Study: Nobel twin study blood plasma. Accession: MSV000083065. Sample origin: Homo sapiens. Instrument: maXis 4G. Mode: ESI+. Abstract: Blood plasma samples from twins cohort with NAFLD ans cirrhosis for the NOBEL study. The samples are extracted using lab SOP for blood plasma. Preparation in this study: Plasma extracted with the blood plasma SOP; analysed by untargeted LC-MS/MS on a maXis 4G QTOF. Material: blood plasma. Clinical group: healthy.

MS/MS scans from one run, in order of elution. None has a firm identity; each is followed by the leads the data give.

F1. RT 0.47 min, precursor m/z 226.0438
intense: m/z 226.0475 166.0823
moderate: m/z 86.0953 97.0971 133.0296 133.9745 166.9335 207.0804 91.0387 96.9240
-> Small ions: 91.0387 C3H7O3+. No formula scored well. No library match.

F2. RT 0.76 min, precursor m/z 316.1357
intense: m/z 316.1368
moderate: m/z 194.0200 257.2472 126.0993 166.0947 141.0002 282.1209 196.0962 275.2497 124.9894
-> Tentative composition C12H23NNaO7+. This scan alone may not settle the call. Some main peaks are unassigned, so the spectrum may be mixed.

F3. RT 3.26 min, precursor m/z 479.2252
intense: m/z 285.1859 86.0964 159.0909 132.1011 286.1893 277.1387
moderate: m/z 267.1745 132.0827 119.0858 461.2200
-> Small ions: 159.0909 C10H11N2+, 132.1011 C6H14NO2+, 119.0858 C9H11+, 86.0964 C5H12N+. Often a marker: 159.0909 (tryptophan immonium); isomers are possible. No formula scored well. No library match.

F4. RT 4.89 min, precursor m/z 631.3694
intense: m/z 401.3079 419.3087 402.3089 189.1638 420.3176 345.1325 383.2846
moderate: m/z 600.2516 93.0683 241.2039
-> Tentative composition C32H55O12+. This scan alone may not settle the call.

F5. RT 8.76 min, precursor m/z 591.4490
intense: m/z 184.0729 [C5H15NO4P+]
moderate: m/z 591.4458 [C31H64N2O6P+ (precursor)] 524.3881 185.0772 503.2571 506.3776 193.0166 124.9962 583.4355
faint: m/z 183.8873
-> C31H64N2O6P+; most likely C31H63N2O6P as [M+H]+. No structure assigned. Likely class: Sphingolipids.

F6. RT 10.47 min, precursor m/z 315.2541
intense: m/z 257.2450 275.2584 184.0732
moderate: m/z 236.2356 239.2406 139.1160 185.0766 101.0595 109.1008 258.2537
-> Small ions: 109.1008 C8H13+, 101.0595 C5H9O2+. No formula scored well. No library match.

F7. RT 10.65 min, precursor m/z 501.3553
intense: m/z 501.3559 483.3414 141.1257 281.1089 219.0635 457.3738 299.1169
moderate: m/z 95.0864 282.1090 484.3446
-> No formula scored well. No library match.
